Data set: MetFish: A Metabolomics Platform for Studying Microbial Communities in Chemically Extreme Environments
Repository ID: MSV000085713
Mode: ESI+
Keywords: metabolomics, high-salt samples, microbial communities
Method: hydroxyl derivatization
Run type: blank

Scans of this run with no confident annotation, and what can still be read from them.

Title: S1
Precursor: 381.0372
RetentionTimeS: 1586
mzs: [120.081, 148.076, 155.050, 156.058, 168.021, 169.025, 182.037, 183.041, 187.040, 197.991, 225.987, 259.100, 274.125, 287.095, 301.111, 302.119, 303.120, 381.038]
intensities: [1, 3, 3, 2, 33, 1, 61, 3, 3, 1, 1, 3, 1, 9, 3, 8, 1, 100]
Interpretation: Tentative composition C17H19BrClN2O+. (p = 0.53).
Peaks:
  381.038 precursor
  302.119 C17H19ClN2O+•
  301.111 C17H18ClN2O+
  287.095 C16H16ClN2O+
  259.100 C15H16ClN2+
  182.037 C9H9ClNO+
  168.021 C8H7ClNO+
  155.050 C11H7O+
  148.076 C9H10NO+

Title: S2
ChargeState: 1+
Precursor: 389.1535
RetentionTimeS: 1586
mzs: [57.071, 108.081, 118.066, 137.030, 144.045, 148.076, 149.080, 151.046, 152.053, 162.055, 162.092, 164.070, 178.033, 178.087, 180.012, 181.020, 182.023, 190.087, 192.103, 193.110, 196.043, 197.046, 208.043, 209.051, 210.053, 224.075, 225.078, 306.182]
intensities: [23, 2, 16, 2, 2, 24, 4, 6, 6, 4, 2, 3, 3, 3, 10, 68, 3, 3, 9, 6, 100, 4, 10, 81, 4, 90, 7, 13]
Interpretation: Fragments with one fitting formula: 118.066 C8H8N+, 57.071 C4H9+.

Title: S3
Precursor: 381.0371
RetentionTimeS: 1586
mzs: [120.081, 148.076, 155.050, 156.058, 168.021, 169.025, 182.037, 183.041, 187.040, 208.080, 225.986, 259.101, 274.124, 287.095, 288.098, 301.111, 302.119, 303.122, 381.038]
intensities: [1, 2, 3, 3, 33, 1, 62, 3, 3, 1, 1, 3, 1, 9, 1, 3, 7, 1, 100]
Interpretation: Tentative composition C17H19BrClN2O+. (p = 0.53).
Peaks:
  381.038 precursor
  302.119 C17H19ClN2O+•
  301.111 C17H18ClN2O+
  259.101 C15H16ClN2+
  182.037 C9H9ClNO+
  168.021 C8H7ClNO+
  156.058 C8H11ClN+
  155.050 C11H7O+

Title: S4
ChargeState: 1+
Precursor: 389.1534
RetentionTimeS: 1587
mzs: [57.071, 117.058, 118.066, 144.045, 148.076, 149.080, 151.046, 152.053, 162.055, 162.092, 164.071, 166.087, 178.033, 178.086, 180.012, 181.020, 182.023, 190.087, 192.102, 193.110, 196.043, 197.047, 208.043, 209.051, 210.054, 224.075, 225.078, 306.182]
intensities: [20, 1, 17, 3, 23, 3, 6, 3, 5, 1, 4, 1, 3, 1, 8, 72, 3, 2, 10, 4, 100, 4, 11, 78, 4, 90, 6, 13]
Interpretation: Fragments with one fitting formula: 118.066 C8H8N+, 57.071 C4H9+.

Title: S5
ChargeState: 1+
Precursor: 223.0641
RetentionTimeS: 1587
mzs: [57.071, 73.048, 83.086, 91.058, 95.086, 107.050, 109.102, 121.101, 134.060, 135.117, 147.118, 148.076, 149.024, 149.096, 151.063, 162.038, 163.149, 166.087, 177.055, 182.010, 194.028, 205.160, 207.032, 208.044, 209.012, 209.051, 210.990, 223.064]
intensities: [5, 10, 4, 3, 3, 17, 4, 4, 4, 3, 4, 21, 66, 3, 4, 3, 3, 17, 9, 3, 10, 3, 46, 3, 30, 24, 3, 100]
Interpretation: Fragments with one fitting formula: 107.050 C7H7O+, 95.086 C7H11+, 83.086 C6H11+, 57.071 C4H9+.

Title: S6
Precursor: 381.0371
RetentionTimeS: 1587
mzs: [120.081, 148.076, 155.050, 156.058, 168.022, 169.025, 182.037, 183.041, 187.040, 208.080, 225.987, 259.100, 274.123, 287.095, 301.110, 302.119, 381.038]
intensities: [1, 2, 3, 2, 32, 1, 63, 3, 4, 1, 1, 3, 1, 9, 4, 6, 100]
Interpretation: Tentative composition C17H19BrClN2O+. (p = 0.53).
Peaks:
  381.038 precursor
  287.095 C16H16ClN2O+
  259.100 C15H16ClN2+
  182.037 C9H9ClNO+
  168.022 C8H7ClNO+
  155.050 C11H7O+

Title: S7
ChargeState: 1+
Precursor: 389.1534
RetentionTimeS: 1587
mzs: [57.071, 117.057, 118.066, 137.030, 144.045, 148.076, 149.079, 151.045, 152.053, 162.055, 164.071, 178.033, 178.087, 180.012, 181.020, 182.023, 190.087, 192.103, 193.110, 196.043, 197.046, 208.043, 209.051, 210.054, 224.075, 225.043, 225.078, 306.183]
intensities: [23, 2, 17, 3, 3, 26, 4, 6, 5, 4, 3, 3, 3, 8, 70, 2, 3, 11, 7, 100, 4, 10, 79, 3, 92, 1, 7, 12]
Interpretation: Fragments with one fitting formula: 118.066 C8H8N+, 57.071 C4H9+.

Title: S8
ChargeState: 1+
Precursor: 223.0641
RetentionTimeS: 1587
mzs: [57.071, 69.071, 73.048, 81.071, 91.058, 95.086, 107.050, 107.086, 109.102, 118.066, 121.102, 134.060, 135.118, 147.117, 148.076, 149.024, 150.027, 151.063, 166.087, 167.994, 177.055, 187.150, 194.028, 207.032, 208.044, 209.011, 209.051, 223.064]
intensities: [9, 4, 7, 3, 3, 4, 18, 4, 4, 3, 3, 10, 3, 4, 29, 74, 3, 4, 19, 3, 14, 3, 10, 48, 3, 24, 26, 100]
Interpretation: Fragments with one fitting formula: 107.050 C7H7O+, 95.086 C7H11+, 69.071 C5H9+, 57.071 C4H9+.

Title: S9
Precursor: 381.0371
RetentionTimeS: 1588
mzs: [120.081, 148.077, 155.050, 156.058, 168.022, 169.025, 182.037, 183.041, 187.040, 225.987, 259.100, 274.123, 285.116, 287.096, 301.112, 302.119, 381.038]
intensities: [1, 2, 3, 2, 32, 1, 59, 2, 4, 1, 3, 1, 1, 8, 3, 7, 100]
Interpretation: Tentative composition C17H19BrClN2O+. (p = 0.53).
Peaks:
  381.038 precursor
  302.119 C17H19ClN2O+•
  301.112 C17H18ClN2O+
  287.096 C16H16ClN2O+
  259.100 C15H16ClN2+
  182.037 C9H9ClNO+
  168.022 C8H7ClNO+
  156.058 C8H11ClN+
  155.050 C11H7O+

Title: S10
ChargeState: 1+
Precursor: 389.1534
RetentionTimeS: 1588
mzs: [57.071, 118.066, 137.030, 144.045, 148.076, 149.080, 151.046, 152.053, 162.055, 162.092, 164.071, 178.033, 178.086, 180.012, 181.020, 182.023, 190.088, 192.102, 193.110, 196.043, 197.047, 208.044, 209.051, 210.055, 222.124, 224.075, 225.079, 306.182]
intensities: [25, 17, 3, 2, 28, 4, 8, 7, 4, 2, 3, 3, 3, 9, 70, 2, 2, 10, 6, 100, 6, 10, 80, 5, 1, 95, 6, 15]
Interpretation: Fragments with one fitting formula: 118.066 C8H8N+, 57.071 C4H9+.

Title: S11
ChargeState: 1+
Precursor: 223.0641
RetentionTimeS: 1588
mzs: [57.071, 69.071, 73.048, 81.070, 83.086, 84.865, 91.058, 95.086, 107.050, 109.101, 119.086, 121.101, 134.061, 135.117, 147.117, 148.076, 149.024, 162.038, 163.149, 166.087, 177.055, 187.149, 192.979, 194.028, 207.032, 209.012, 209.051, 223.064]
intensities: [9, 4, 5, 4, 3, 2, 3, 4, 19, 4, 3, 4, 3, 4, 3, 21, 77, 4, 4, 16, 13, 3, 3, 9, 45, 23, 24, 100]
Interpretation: Fragments with one fitting formula: 107.050 C7H7O+, 81.070 C6H9+, 69.071 C5H9+, 57.071 C4H9+.

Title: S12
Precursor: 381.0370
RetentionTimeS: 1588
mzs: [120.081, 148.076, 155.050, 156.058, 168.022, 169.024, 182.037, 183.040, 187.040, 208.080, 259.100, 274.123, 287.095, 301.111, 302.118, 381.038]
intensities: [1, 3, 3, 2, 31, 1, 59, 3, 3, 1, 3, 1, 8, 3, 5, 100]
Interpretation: Tentative composition C17H19BrClN2O+. (p = 0.53).
Peaks:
  381.038 precursor
  301.111 C17H18ClN2O+
  287.095 C16H16ClN2O+
  182.037 C9H9ClNO+
  168.022 C8H7ClNO+
  155.050 C11H7O+
  148.076 C9H10NO+

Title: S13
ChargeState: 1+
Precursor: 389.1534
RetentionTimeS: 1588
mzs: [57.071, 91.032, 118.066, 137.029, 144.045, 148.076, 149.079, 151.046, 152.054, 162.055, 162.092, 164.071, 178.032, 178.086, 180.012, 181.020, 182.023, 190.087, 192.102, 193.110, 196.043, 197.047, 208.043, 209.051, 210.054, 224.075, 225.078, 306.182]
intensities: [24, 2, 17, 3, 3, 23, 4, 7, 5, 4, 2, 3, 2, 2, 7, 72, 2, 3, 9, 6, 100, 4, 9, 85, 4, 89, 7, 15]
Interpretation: Candidate ion formulas, none certain: C20H25N2O4S+ (85% of fragment height). The first would be C20H24N2O4S as [M+H]+. Assuming C20H25N2O4S+: assigned ions: 224.075 C11H14NO2S+, 208.043 C10H10NO2S+, 196.043 C9H10NO2S+, 192.102 C11H14NO2+, 180.012 C8H6NO2S+, 162.055 C9H8NO2+, 152.054 C8H10NS+, 148.076 C9H10NO+, 118.066 C8H8N+, 57.071 C4H9+.

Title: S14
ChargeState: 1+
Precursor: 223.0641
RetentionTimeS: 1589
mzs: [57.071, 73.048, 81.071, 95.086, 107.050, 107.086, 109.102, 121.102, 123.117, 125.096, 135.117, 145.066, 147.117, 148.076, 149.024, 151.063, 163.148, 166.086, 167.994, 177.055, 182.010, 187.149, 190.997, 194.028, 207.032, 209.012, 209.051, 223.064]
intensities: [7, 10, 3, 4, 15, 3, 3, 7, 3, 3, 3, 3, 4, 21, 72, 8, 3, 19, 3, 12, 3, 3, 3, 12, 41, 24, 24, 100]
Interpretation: Fragments with one fitting formula: 107.050 C7H7O+, 95.086 C7H11+, 57.071 C4H9+.

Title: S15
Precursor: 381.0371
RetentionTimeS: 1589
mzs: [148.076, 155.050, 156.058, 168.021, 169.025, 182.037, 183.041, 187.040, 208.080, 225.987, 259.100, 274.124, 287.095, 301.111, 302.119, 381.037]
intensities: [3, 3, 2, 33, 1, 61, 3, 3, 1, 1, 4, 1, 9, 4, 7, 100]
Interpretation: Tentative composition C17H19BrClN2O+. (p = 0.53).
Peaks:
  381.037 precursor
  302.119 C17H19ClN2O+•
  301.111 C17H18ClN2O+
  287.095 C16H16ClN2O+
  182.037 C9H9ClNO+
  168.021 C8H7ClNO+
  155.050 C11H7O+
  148.076 C9H10NO+

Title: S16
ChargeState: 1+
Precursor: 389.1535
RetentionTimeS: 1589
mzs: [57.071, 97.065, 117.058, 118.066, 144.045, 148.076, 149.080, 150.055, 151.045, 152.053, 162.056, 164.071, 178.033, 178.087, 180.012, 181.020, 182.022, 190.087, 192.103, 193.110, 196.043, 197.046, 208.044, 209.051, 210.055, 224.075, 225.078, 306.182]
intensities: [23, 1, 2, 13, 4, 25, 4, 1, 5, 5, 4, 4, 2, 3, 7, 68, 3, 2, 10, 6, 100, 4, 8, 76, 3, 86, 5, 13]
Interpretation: Fragments with one fitting formula: 118.066 C8H8N+, 57.071 C4H9+.

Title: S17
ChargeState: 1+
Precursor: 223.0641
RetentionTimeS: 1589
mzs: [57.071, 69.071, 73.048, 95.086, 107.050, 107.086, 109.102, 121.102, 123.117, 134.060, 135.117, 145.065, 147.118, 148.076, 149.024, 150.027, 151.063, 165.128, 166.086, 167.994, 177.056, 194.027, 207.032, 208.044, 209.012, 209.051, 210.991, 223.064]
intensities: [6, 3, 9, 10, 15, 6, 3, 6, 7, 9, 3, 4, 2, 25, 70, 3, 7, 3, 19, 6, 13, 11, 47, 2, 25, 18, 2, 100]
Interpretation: Fragments with one fitting formula: 151.063 C6H7N4O+, 107.086 C8H11+, 107.050 C7H7O+, 95.086 C7H11+, 57.071 C4H9+.

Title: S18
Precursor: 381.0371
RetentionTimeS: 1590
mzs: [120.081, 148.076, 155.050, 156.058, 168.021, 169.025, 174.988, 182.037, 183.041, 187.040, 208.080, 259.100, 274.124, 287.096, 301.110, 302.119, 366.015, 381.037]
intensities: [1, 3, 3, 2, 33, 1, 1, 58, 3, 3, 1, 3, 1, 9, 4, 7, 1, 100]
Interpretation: Tentative composition C17H19BrClN2O+. (p = 0.53).
Peaks:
  381.037 precursor
  287.096 C16H16ClN2O+
  259.100 C15H16ClN2+
  182.037 C9H9ClNO+
  168.021 C8H7ClNO+
  155.050 C11H7O+
  148.076 C9H10NO+

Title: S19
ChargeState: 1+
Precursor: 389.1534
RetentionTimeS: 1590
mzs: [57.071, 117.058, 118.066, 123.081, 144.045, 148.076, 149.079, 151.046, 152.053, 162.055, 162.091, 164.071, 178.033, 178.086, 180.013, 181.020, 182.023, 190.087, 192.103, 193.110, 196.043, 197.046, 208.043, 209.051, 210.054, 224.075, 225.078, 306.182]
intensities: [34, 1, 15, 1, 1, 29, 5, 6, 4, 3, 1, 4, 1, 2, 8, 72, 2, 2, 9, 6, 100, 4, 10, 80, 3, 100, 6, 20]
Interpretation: Fragments with one fitting formula: 118.066 C8H8N+, 57.071 C4H9+.
